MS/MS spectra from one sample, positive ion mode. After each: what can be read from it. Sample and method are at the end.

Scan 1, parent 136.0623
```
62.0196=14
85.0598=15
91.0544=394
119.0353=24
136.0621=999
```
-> The ion is C5H6N5+. RT 6.1 min.

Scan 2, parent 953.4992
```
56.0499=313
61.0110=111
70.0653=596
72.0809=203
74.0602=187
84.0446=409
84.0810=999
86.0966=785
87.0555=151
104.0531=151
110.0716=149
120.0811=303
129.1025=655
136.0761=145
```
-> Small ions: 120.0811 C8H10N+, 86.0966 C5H12N+, 84.0810 C5H10N+, 84.0446 C4H6NO+, 74.0602 C3H8NO+, 72.0809 C4H10N+, 70.0653 C4H8N+, 56.0499 C3H6N+. No confident formula. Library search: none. RT 6.1 min.

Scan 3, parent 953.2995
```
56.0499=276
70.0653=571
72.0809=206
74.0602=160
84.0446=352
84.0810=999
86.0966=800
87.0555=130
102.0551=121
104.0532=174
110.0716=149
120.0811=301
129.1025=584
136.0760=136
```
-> Small ions: 120.0811 C8H10N+, 86.0966 C5H12N+, 84.0810 C5H10N+, 84.0446 C4H6NO+, 74.0602 C3H8NO+, 72.0809 C4H10N+, 70.0653 C4H8N+, 56.0499 C3H6N+. No confident formula. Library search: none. RT 6.1 min.

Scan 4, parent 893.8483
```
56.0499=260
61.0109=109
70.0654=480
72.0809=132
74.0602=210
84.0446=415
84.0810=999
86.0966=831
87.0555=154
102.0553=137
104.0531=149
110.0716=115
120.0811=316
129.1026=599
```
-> Small ions: 129.1026 C6H13N2O+, 120.0811 C8H10N+, 86.0966 C5H12N+, 84.0810 C5H10N+, 84.0446 C4H6NO+, 74.0602 C3H8NO+, 70.0654 C4H8N+, 56.0499 C3H6N+. No confident formula. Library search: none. RT 6.1 min.

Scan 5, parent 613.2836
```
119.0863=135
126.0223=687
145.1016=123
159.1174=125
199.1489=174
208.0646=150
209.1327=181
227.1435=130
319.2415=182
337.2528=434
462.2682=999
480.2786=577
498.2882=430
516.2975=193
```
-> Tentatively 3-Sulfocholyltaurine, CC(CCC(=O)NCCS(=O)(=O)O)C1CCC2C3C(O)CC4CC(OS(=O)(=O)O)CCC4(C)C3CC(O)C12C or a related isomer (C26H45NO10S2, [M+NH4]+). RT 6.1 min.
Ranked candidates for C26H45NO10S2 [M+NH4]+: 3-Sulfocholyltaurine, CC(CCC(=O)NCCS(=O)(=O)O)C1CCC2C3C(O)CC4CC(OS(=O)(=O)O)CCC4(C)C3CC(O)C12C, p=0.26 | CC(CCC(=O)NCCS(=O)(=O)O)C1CCC2C3C(OS(=O)(=O)O)CC4CC(O)CCC4(C)C3CC(O)C12C, p=0.16 | not listed, p=0.58

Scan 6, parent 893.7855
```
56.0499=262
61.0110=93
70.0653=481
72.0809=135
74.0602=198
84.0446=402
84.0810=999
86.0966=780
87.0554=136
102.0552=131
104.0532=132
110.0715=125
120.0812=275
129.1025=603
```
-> Small ions: 120.0812 C8H10N+, 87.0554 C3H7N2O+, 86.0966 C5H12N+, 84.0810 C5H10N+, 84.0446 C4H6NO+, 74.0602 C3H8NO+, 70.0653 C4H8N+, 56.0499 C3H6N+. No confident formula. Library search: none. RT 6.2 min.

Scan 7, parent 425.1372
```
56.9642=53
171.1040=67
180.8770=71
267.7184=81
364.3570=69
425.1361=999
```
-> The ion is C22H26KO6+. Another ion of the same compound would help confirm this. RT 6.2 min.

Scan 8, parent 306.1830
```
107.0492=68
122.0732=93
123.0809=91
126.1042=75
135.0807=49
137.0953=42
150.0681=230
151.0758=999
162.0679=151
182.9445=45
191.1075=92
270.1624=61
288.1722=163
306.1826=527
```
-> Precursor loses H2O to 288.1722. Small ions: 123.0809 C8H11O+. Candidate ion formulas, none certain: C16H24N3O3+, score 0.43; C14H29NO4P+, score 0.09. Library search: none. RT 6.2 min.

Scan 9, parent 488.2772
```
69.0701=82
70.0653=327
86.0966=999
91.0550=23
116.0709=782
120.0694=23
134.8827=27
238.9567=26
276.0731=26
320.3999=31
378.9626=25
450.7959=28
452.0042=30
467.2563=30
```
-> C26H38N3O6+; most likely C26H37N3O6 as [M+H]+. No structure assigned. RT 6.3 min.
Ranked candidates for C26H37N3O6 [M+H]+: CCC(C)C(NC(=O)C(=O)Cc1ccccc1)C(=O)NC(C(=O)N1CCCC1C(=O)O)C(C)CC (in silico), p=0.09 | CCC(C)C(NC(=O)C(CC(C)C)NC(=O)C(=O)Cc1ccccc1)C(=O)N1CCCC1C(=O)O (in silico), p=0.03 | not listed, p=0.88

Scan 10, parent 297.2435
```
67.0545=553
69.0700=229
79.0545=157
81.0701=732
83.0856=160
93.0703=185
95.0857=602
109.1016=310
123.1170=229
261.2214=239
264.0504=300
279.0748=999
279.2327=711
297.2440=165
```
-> Precursor loses H2O to 279.2327, 2 H2O to 261.2214. The ion is C18H33O3+. RT 6.3 min.

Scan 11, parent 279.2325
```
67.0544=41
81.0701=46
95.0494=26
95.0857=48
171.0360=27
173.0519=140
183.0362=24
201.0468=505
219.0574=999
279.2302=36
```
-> The ion is C18H31O2+. A better scan would help confirm this. RT 6.3 min.

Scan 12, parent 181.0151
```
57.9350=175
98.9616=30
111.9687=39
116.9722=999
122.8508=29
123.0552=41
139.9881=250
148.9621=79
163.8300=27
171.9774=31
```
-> Likely inorganic or metal-containing ion. RT 6.3 min.

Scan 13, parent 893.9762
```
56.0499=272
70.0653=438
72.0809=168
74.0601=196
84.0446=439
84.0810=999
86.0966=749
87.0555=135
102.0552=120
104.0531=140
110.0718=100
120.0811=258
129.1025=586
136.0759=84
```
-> Small ions: 129.1025 C6H13N2O+, 120.0811 C8H10N+, 86.0966 C5H12N+, 84.0810 C5H10N+, 84.0446 C4H6NO+, 74.0601 C3H8NO+, 70.0653 C4H8N+, 56.0499 C3H6N+. No confident formula. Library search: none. RT 6.4 min.

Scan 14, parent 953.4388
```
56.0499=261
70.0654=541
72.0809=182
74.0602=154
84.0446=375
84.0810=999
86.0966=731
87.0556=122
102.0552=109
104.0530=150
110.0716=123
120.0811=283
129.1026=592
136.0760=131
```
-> Small ions: 129.1026 C6H13N2O+, 120.0811 C8H10N+, 86.0966 C5H12N+, 84.0810 C5H10N+, 84.0446 C4H6NO+, 72.0809 C4H10N+, 70.0654 C4H8N+, 56.0499 C3H6N+. No confident formula. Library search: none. RT 6.4 min.

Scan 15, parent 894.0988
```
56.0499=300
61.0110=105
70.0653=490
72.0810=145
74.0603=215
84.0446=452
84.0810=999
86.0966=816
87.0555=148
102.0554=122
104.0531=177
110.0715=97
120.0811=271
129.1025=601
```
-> Small ions: 129.1025 C6H13N2O+, 120.0811 C8H10N+, 86.0966 C5H12N+, 84.0810 C5H10N+, 84.0446 C4H6NO+, 74.0603 C3H8NO+, 70.0653 C4H8N+, 56.0499 C3H6N+. No confident formula. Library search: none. RT 6.4 min.

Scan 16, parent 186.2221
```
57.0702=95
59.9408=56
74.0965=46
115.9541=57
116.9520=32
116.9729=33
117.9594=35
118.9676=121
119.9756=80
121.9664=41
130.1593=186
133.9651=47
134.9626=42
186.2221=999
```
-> Precursor loses C4H8 to 130.1593. Fragments: 130.1593 C8H20N+, 57.0702 C4H9+. The ion is C12H28N+. RT 6.4 min.

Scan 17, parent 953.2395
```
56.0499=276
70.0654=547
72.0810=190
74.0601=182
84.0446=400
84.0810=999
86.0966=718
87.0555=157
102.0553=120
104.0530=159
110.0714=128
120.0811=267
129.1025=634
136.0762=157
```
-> Small ions: 129.1025 C6H13N2O+, 120.0811 C8H10N+, 86.0966 C5H12N+, 84.0810 C5H10N+, 84.0446 C4H6NO+, 72.0810 C4H10N+, 70.0654 C4H8N+, 56.0499 C3H6N+. No confident formula. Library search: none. RT 6.5 min.

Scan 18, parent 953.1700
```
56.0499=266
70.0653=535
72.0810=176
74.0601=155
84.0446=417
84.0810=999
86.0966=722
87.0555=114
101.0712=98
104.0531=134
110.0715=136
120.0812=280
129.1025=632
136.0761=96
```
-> Small ions: 120.0812 C8H10N+, 86.0966 C5H12N+, 84.0810 C5H10N+, 84.0446 C4H6NO+, 74.0601 C3H8NO+, 72.0810 C4H10N+, 70.0653 C4H8N+, 56.0499 C3H6N+. No confident formula. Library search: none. RT 6.5 min.

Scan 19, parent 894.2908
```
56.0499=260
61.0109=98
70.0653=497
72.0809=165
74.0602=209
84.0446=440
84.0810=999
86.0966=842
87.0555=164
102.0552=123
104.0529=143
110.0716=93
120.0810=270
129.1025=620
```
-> Small ions: 120.0810 C8H10N+, 86.0966 C5H12N+, 84.0810 C5H10N+, 84.0446 C4H6NO+, 74.0602 C3H8NO+, 72.0809 C4H10N+, 70.0653 C4H8N+, 56.0499 C3H6N+. No confident formula. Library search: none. RT 6.6 min.

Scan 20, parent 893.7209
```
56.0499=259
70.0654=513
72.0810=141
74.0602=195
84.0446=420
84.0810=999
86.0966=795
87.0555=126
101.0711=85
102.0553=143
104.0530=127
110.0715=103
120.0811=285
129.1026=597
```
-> Small ions: 129.1026 C6H13N2O+, 120.0811 C8H10N+, 86.0966 C5H12N+, 84.0810 C5H10N+, 84.0446 C4H6NO+, 74.0602 C3H8NO+, 70.0654 C4H8N+, 56.0499 C3H6N+. No confident formula. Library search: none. RT 6.6 min.

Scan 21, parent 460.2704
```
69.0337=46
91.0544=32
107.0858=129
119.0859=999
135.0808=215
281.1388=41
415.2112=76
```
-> Tentative composition C26H38NO6+. A better scan would help confirm this. RT 6.6 min.

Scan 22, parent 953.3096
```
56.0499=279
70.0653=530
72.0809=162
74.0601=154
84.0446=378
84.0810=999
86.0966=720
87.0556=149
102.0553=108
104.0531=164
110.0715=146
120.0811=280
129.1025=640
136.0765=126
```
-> Small ions: 120.0811 C8H10N+, 86.0966 C5H12N+, 84.0810 C5H10N+, 84.0446 C4H6NO+, 74.0601 C3H8NO+, 72.0809 C4H10N+, 70.0653 C4H8N+, 56.0499 C3H6N+. No confident formula. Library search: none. RT 6.6 min.

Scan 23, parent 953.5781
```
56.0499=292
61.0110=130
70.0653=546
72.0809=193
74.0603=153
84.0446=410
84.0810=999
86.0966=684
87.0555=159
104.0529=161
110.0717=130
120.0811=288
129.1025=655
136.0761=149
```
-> Small ions: 120.0811 C8H10N+, 87.0555 C3H7N2O+, 86.0966 C5H12N+, 84.0810 C5H10N+, 84.0446 C4H6NO+, 72.0809 C4H10N+, 70.0653 C4H8N+, 56.0499 C3H6N+. No confident formula. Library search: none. RT 6.6 min.

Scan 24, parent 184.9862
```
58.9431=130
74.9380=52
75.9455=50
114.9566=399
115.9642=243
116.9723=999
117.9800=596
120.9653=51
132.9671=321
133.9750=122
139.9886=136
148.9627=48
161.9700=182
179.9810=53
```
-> Likely inorganic or metal-containing ion. RT 6.8 min.

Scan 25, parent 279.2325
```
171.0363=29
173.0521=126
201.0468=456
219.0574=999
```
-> The ion is C18H31O2+. A better scan would help confirm this. RT 6.8 min.

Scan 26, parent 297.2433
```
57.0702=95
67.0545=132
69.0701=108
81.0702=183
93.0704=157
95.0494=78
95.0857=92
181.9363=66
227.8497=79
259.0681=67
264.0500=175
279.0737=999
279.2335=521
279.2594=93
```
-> The ion is C18H33O3+. RT 6.8 min.

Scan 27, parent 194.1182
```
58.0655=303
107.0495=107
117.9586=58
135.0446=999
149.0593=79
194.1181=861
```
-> Precursor loses C3H9N to 135.0446. Assigned ions: 149.0593 C9H9O2+, 135.0446 C8H7O2+, 107.0495 C7H7O+, 58.0655 C3H8N+. Tentatively (4-carboxyphenyl)methyl-trimethylazanium, C[N+](C)(C)Cc1ccc(C(=O)O)cc1 (C11H16NO2, [M]+). RT 6.9 min.
Ranked candidates for C11H16NO2 [M]+: (4-carboxyphenyl)methyl-trimethylazanium, C[N+](C)(C)Cc1ccc(C(=O)O)cc1, p=0.58 | (3-carboxyphenyl)methyl-trimethylazanium, C[N+](C)(C)Cc1cccc(C(=O)O)c1, p=0.06 | not listed, p=0.36

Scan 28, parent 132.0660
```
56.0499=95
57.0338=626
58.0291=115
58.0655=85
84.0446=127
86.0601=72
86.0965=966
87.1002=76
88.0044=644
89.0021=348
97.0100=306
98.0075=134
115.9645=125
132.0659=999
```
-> Precursor loses C2H5NO2 to 57.0338. The ion is C5H10NO3+. Some main peaks are unassigned, so the spectrum may be mixed. RT 7.0 min.

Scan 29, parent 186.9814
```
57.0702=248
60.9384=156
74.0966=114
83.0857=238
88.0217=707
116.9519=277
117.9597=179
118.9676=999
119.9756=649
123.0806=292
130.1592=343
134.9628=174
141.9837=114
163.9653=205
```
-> Likely inorganic or metal-containing ion. RT 7.0 min.

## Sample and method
Organism or sample type: Mus musculus
Acquired on: Q Exactive
Study design: Fecal metabolomes of mice made hyperglycemic with streptozotocin or given a sham vehicle, then treated with antibiotic. The study asks how hyperglycemia affects gut metabolome resilience to antibiotic treatment.
Sample: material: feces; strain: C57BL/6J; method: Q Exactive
Project: Hyperglycemic Gut Antibiotic Resilience
Tags: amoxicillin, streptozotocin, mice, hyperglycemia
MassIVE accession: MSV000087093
